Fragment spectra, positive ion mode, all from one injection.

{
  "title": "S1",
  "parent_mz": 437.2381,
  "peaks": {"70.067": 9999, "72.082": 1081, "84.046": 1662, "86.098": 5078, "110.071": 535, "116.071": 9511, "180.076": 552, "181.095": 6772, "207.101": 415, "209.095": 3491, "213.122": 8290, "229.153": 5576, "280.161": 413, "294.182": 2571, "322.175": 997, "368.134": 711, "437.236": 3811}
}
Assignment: Likely formula C21H32N4O6 ([M+H]+, ion C21H33N4O6+). Likely class: Polypeptides. Observed at 10.7 min.
Annotated peaks: m/z 110.071 C5H8N3+ | m/z 116.071 C5H10NO2+ | m/z 207.101 C12H15O3+ | m/z 209.095 C15H13O+ | m/z 213.122 C10H17N2O3+ | m/z 294.182 C15H24N3O3+ | m/z 322.175 C16H24N3O4+ | m/z 437.236 C21H33N4O6+ precursor

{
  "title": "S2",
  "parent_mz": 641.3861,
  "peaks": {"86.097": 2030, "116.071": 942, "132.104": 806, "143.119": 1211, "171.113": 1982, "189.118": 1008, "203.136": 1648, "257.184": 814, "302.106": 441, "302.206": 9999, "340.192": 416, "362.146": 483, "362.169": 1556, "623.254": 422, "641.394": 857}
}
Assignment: By mass alone: 143.119 C7H15N2O+, 116.071 C5H10NO2+, 86.097 C5H12N+. Observed at 10.6 min.

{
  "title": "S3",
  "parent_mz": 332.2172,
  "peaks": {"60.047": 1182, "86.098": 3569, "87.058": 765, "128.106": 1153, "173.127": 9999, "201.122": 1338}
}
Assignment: Composition C15H30N3O5+; not identified further. This scan alone may not settle the call. Observed at 10.7 min.

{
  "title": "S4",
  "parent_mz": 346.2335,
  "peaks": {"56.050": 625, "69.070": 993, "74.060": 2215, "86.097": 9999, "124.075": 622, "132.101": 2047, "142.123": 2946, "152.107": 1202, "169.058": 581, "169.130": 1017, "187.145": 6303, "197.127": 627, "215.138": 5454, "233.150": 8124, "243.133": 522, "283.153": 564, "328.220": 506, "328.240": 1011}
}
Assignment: Tentatively Thr-Leu-Ile, CCC(C)C(NC(=O)C(CC(C)C)NC(=O)C(N)C(C)O)C(=O)O or a related isomer (C16H31N3O5, [M+H]+). Likely class: Polypeptides. Observed at 10.7 min.
Ranked candidates for C16H31N3O5 [M+H]+: Thr-Ile-Ile, CCC(C)C(NC(=O)C(NC(=O)C(N)C(C)O)C(C)CC)C(=O)O: 13% | Thr-Ile-Leu, CCC(C)C(NC(=O)C(N)C(C)O)C(=O)NC(CC(C)C)C(=O)O: 7% | Thr-Leu-Ile, CCC(C)C(NC(=O)C(CC(C)C)NC(=O)C(N)C(C)O)C(=O)O: 5% | not listed: 75%
Annotated peaks: m/z 56.050 C3H6N+ | m/z 69.070 C5H9+ | m/z 74.060 C3H8NO+ | m/z 86.097 C5H12N+ | m/z 124.075 C7H10NO+ | m/z 142.123 C8H16NO+ | m/z 152.107 C9H14NO+ | m/z 187.145 C9H19N2O2+ | m/z 215.138 C10H19N2O3+ | m/z 233.150 C10H21N2O4+ | m/z 243.133 C11H19N2O4+

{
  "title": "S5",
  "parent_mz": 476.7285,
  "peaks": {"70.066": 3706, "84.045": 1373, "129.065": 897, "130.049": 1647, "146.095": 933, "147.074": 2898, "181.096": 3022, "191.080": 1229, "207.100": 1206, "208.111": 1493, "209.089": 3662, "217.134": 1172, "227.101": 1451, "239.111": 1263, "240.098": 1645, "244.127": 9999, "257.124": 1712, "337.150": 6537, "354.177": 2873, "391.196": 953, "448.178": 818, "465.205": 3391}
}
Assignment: By mass alone: 130.049 C5H8NO3+, 84.045 C4H6NO+, 70.066 C4H8N+. Observed at 10.4 min.

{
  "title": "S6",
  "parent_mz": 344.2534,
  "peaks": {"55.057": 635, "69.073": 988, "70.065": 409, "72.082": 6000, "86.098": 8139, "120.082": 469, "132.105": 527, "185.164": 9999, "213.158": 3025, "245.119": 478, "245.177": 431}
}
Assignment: Composition C17H34N3O4+; not identified further. This scan alone may not settle the call. Observed at 10.6 min.

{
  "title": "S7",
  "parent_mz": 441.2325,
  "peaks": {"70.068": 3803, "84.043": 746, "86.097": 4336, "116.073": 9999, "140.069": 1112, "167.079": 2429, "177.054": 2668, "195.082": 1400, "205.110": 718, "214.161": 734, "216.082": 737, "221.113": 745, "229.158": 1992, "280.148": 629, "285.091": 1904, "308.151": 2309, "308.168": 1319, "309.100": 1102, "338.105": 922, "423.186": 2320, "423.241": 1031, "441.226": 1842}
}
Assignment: Likely formula C20H32N4O7 ([M+H]+, ion C20H33N4O7+). Observed at 10.4 min.

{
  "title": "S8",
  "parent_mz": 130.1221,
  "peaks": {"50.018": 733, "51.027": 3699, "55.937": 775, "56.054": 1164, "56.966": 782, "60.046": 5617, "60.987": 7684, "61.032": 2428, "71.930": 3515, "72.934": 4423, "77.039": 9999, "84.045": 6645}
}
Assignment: Ion formula probably C7H16NO+. Much of the strong signal is not assigned to this ion. Observed at 10.4 min.

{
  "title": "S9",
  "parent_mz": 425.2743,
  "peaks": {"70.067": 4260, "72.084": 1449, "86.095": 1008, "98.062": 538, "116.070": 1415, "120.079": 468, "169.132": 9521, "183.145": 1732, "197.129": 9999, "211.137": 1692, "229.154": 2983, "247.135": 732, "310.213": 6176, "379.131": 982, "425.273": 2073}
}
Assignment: Likely formula C21H36N4O5 ([M+H]+, ion C21H37N4O5+). This scan alone may not settle the call. Observed at 10.6 min.
Ranked candidates for C21H36N4O5 [M+H]+: CC(C)CC(N)C(=O)N1CCCC1C(=O)NC(C(=O)N1CCCC1C(=O)O)C(C)C (in silico): 10% | CCC(C)C(N)C(=O)N1CCCC1C(=O)NC(C(=O)N1CCCC1C(=O)O)C(C)C (in silico): 3% | not listed: 87%
Annotated peaks: m/z 197.129 C10H17N2O2+ | m/z 211.137 C15H17N+• | m/z 229.154 C11H21N2O3+ | m/z 247.135 C15H19O3+ | m/z 310.213 C16H28N3O3+ | m/z 425.273 C21H37N4O5+ precursor

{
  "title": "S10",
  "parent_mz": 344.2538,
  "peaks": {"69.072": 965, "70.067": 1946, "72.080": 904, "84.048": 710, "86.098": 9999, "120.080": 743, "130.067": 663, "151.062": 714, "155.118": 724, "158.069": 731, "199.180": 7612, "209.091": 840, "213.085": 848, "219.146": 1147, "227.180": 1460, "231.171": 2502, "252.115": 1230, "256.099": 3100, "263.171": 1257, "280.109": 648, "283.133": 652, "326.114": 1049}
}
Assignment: Likely formula C17H33N3O4 ([M+H]+, ion C17H34N3O4+). Observed at 10.5 min.

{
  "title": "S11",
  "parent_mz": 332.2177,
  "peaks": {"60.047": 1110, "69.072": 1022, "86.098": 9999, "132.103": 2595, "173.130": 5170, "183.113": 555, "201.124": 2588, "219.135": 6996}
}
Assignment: Ion formula probably C15H30N3O5+. This scan alone may not settle the call. Observed at 10.5 min.

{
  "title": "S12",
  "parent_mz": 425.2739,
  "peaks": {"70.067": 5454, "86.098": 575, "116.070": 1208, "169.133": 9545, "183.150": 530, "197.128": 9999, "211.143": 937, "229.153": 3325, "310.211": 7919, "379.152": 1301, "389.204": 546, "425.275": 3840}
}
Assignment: Ion formula probably C21H37N4O5+. This scan alone may not settle the call. Observed at 10.6 min.
Annotated peaks: m/z 169.133 C9H17N2O+ | m/z 183.150 C10H19N2O+ | m/z 197.128 C10H17N2O2+ | m/z 211.143 C11H19N2O2+ | m/z 425.275 C21H37N4O5+ precursor

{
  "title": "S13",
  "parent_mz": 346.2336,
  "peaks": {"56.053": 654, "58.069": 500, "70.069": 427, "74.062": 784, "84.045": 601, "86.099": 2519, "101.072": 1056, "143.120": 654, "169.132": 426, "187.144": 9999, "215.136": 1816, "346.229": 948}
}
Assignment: Tentatively Thr-Leu-Ile, CCC(C)C(NC(=O)C(CC(C)C)NC(=O)C(N)C(C)O)C(=O)O or a related isomer (C16H31N3O5, [M+H]+). Likely class: Polypeptides. This scan alone may not settle the call. Observed at 10.4 min.
Ranked candidates for C16H31N3O5 [M+H]+: Thr-Ile-Ile, CCC(C)C(NC(=O)C(NC(=O)C(N)C(C)O)C(C)CC)C(=O)O: 10% | Thr-Ile-Leu, CCC(C)C(NC(=O)C(N)C(C)O)C(=O)NC(CC(C)C)C(=O)O: 6% | Thr-Leu-Ile, CCC(C)C(NC(=O)C(CC(C)C)NC(=O)C(N)C(C)O)C(=O)O: 4% | not listed: 80%
Annotated peaks: m/z 84.045 C4H6NO+ | m/z 101.072 C4H9N2O+ | m/z 187.144 C9H19N2O2+

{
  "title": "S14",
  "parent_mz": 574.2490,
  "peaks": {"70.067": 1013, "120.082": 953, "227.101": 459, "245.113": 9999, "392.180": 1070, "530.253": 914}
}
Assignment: By mass alone: 120.082 C8H10N+. Observed at 10.6 min.

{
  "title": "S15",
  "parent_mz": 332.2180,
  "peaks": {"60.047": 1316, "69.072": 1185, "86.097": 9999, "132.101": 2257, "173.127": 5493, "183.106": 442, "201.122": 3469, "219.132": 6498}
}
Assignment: Ion formula probably C15H30N3O5+. Another ion of the same compound would help confirm this. Observed at 10.5 min.

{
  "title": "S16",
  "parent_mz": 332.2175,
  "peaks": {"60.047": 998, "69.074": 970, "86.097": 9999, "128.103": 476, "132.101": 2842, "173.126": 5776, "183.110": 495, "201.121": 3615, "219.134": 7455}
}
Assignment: Ion formula probably C15H30N3O5+. Another ion of the same compound would help confirm this. Observed at 10.5 min.
Annotated peaks: m/z 86.097 C5H12N+ | m/z 132.101 C6H14NO2+ | m/z 219.134 C9H19N2O4+

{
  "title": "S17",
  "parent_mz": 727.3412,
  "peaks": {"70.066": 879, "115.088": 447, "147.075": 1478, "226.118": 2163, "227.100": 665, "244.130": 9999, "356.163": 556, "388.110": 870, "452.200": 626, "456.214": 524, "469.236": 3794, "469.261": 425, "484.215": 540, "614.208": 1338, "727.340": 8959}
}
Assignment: Candidate ion formulas, none certain: C38H51N2O12+ (86% of fragment height). Observed at 10.5 min.

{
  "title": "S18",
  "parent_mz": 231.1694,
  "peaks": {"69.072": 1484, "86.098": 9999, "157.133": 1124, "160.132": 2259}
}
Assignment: Composition C11H23N2O3+; not identified further. This scan alone may not settle the call. Much of the strong signal is not assigned to this ion. Observed at 10.4 min.

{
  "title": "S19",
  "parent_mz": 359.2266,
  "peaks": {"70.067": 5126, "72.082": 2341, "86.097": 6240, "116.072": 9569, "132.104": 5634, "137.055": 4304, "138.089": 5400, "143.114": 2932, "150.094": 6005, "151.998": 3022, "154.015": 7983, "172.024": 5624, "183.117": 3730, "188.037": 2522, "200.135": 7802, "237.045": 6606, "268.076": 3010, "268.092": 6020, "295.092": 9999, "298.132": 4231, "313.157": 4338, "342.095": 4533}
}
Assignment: Ion formula probably C16H31N4O5+. This scan alone may not settle the call. Observed at 10.6 min.

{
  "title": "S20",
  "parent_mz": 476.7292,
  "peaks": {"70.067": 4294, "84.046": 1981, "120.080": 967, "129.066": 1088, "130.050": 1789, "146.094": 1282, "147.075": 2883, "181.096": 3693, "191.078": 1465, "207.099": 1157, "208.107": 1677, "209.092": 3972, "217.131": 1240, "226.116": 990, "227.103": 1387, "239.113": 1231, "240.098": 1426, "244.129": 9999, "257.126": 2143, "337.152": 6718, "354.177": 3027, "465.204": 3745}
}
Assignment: By mass alone: 130.050 C5H8NO3+, 129.066 C5H9N2O2+. Observed at 10.4 min.

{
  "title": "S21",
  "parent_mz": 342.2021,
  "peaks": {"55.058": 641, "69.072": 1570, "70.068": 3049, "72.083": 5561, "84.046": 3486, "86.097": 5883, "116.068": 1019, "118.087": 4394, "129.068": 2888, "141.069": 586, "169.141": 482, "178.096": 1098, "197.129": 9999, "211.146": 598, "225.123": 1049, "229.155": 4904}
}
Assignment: Likely formula C16H27N3O5 ([M+H]+, ion C16H28N3O5+). Observed at 10.4 min.
Annotated peaks: m/z 86.097 C5H12N+ | m/z 118.087 C5H12NO2+ | m/z 197.129 C10H17N2O2+ | m/z 225.123 C11H17N2O3+ | m/z 229.155 C11H21N2O3+

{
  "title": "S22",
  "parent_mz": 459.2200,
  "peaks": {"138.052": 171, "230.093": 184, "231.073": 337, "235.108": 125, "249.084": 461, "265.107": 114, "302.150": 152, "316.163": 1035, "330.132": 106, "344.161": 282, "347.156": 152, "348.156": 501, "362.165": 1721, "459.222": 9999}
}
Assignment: Likely formula C21H32N4O6 ([M+Na]+, ion C21H32N4NaO6+). Likely class: Polypeptides. Another ion of the same compound would help confirm this. Observed at 10.7 min.
Annotated peaks: m/z 316.163 C15H23N3NaO3+ | m/z 330.132 C16H21NNaO5+ | m/z 347.156 C16H24N2NaO5+ | m/z 459.222 C21H32N4NaO6+ precursor

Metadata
Source given for the study: vinegar
MS platform: Agilent 5977B,  TripleTOF5600
Sample metadata: material: commercial vinegar
Project: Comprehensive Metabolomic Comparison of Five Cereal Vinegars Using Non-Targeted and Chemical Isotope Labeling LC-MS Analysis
Tags: GC-MS, LC-MS
Repository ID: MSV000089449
